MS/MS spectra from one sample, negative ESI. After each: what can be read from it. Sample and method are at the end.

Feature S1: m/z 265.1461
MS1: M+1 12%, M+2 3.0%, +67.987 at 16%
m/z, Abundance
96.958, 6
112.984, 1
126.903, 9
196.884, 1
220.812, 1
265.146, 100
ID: Likely inorganic or metal-containing ion. (p = 0.80). Observed at 15.8 min. Collision energy 25.

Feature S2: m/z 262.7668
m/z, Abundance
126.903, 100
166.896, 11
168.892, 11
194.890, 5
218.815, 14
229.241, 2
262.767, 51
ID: Likely inorganic or metal-containing ion. (p = 0.80). Observed at 15.8 min. Collision energy 25.

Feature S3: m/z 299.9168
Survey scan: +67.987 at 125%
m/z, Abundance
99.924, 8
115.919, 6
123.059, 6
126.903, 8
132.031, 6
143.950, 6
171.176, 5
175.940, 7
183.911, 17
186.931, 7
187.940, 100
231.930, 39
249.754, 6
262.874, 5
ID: Likely inorganic or metal-containing ion. (p = 0.80). Observed at 15.8 min. Collision energy 25.

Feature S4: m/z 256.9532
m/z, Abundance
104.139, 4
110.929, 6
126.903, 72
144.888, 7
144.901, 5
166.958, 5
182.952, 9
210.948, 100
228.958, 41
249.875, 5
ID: Likely inorganic or metal-containing ion. (p = 0.80) The spectrum may be mixed. Observed at 15.8 min. Collision energy 25.

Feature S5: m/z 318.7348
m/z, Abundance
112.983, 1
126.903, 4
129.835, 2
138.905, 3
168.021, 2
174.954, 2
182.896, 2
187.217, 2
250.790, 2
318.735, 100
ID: Likely inorganic or metal-containing ion. (p = 0.80). Observed at 15.8 min. Collision energy 25.

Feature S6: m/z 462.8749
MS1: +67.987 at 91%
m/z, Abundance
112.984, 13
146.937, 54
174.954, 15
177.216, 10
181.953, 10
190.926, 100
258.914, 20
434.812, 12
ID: Likely inorganic or metal-containing ion. (p = 0.80). Observed at 15.8 min. Collision energy 25.

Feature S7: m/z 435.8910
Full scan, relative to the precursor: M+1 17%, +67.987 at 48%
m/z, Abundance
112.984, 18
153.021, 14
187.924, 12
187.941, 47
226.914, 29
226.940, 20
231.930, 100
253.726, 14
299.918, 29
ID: Likely inorganic or metal-containing ion. (p = 0.80). Observed at 15.9 min. Collision energy 25.

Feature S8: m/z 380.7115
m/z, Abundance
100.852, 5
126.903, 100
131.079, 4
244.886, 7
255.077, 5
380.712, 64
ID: Likely inorganic or metal-containing ion. (p = 0.65). Observed at 15.9 min. Collision energy 25.

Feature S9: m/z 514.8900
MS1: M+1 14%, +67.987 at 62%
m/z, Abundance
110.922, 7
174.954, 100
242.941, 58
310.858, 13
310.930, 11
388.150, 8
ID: Likely inorganic or metal-containing ion. (p = 0.80). Observed at 15.9 min. Collision energy 25.

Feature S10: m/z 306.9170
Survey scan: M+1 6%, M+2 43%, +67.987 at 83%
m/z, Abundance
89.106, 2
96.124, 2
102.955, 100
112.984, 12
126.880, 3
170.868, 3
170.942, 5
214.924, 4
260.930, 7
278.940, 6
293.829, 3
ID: Likely inorganic or metal-containing ion. (p = 0.80). Observed at 15.9 min. Collision energy 25.

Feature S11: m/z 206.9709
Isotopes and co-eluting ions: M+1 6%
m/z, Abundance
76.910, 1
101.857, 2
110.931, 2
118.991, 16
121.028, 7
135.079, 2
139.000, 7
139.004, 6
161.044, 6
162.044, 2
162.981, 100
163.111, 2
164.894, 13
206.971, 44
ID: Likely inorganic or metal-containing ion. A better scan would help confirm this. (p = 0.78). Observed at 15.9 min. Collision energy 25.

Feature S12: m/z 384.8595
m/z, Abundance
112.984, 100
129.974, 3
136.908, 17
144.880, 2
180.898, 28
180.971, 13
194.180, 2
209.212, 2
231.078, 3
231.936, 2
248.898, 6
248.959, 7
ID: Likely inorganic or metal-containing ion. (p = 0.80) The spectrum may be mixed. Observed at 15.9 min. Collision energy 25.

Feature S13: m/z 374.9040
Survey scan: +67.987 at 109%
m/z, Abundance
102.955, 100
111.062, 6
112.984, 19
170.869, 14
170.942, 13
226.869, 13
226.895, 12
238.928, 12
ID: Probably not a sample metabolite as such: salt cluster ion, C5H5O10ClNa5-. A better scan would help confirm this. (p = 0.95). Observed at 15.9 min. Collision energy 25.

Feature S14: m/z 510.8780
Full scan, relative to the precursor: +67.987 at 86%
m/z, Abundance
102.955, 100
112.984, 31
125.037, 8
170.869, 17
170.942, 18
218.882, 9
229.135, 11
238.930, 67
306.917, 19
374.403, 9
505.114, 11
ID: Likely inorganic or metal-containing ion. (p = 0.80). Observed at 15.9 min. Collision energy 25.

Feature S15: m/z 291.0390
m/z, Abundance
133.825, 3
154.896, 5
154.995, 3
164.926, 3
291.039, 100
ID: Likely inorganic or metal-containing ion. (p = 0.65). Observed at 16.0 min. Collision energy 25.

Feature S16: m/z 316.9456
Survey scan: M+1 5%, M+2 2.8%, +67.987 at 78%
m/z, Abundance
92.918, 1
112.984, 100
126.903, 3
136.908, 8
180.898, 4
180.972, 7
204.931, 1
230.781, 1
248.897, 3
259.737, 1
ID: Likely inorganic or metal-containing ion. (p = 0.80). Observed at 16.0 min. Collision energy 25.

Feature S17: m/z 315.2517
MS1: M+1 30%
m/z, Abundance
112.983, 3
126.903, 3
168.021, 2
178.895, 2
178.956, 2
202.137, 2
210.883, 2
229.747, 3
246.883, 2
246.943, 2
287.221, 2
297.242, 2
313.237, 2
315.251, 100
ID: Tentative composition C18H35O4-. A better scan would help confirm this. Observed at 16.0 min. Collision energy 25.

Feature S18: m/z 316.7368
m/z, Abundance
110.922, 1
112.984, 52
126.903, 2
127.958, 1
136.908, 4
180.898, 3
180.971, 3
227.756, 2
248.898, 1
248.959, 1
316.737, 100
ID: Likely inorganic or metal-containing ion. (p = 0.80) The spectrum may be mixed. Observed at 16.0 min. Collision energy 25.

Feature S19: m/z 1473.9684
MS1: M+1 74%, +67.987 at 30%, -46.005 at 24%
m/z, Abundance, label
92.040, 16, 
110.937, 20, 
152.994, 23, C3H6O5P-
279.231, 100, C18H31O2-
281.247, 39, C18H33O2-
376.234, 15, 
415.225, 31, C28H31O3-
729.303, 22, 
855.448, 37, 
867.231, 19, 
914.329, 18, 
1252.535, 19, 
ID: Tentative composition C83H143O17P2-. (p = 0.64). Observed at 16.0 min. Collision energy 25.

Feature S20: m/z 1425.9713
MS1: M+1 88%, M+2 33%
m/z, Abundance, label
78.958, 55, O3P-
110.925, 50, 
152.994, 75, C3H6O5P-
168.016, 37, 
253.217, 55, 
255.231, 46, C16H31O2-
279.230, 100, C18H31O2-
368.977, 45, 
415.223, 79, C21H36O6P-
432.179, 41, 
470.000, 43, C21H11O11P-•
861.664, 44, 
1138.834, 50, 
ID: Likely the lipid CL 70:5 (C79H144O17P2, [M-H]-). (p = 0.73). Observed at 16.0 min. Collision energy 25.

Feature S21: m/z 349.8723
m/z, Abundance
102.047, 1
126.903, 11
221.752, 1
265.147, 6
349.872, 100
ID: Likely inorganic or metal-containing ion. A better scan would help confirm this. (p = 0.78). Observed at 16.1 min. Collision energy 25.

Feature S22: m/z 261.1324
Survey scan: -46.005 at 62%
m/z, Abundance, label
94.994, 3, 
124.947, 4, 
125.095, 32, C8H13O- (loss of C4H8O5)
126.903, 100, 
187.096, 87, C9H15O4- (loss of C3H6O2)
261.133, 43, C12H21O6- (precursor)
ID: Tentative composition C12H21O6-. A better scan would help confirm this. (p = 0.83). Observed at 16.1 min. Collision energy 25.

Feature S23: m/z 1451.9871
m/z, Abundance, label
78.957, 21, 
96.968, 6, 
152.994, 44, C3H6O5P-
207.766, 5, 
279.231, 100, C18H31O2-
280.235, 14, 
281.247, 34, C18H33O2-
415.223, 41, C21H36O6P-
416.225, 7, 
433.232, 17, C21H38O7P-
572.903, 6, 
599.255, 6, 
697.470, 27, 
833.468, 6, 
ID: Tentative composition C81H145O17P2-. (p = 0.66). Observed at 16.1 min. Collision energy 25.

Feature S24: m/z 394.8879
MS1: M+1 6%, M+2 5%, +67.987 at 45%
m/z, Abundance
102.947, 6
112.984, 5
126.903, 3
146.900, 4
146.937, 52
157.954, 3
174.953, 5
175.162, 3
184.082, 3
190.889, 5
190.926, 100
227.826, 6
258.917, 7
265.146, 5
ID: Likely inorganic or metal-containing ion. (p = 0.80). Observed at 16.1 min. Collision energy 25.

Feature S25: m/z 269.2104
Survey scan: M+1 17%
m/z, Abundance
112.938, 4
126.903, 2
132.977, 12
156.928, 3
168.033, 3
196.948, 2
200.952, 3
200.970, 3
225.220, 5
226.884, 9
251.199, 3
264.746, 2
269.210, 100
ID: Tentative composition C16H29O3-. A better scan would help confirm this. Observed at 16.1 min. Collision energy 25.

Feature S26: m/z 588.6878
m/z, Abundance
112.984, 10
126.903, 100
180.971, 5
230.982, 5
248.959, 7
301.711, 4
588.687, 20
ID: Likely inorganic or metal-containing ion. (p = 0.80) The spectrum may be mixed. Observed at 16.1 min. Collision energy 25.

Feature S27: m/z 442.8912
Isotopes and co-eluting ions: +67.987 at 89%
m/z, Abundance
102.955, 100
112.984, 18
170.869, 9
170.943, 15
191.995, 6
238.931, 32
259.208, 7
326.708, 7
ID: Likely inorganic or metal-containing ion. (p = 0.80). Observed at 16.2 min. Collision energy 25.

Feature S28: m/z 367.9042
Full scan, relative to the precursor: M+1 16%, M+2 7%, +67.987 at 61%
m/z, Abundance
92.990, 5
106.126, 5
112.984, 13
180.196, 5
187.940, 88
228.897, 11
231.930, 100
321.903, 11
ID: Likely inorganic or metal-containing ion. (p = 0.80). Observed at 16.2 min. Collision energy 25.

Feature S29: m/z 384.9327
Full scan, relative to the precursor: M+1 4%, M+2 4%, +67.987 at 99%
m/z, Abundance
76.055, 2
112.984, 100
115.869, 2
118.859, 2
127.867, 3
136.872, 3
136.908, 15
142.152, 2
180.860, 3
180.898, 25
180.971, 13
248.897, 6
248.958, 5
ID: Likely inorganic or metal-containing ion. (p = 0.80). Observed at 16.2 min. Collision energy 25.

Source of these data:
Sample origin: Mus musculus
Mass spectrometer: Thermo Q Exactive Plus Orbitrap
Genotype: wild type
Treatment: normal diet
Method: negative mode, reversed phase C18
Material: liver
Time: 16 weeks
Sample: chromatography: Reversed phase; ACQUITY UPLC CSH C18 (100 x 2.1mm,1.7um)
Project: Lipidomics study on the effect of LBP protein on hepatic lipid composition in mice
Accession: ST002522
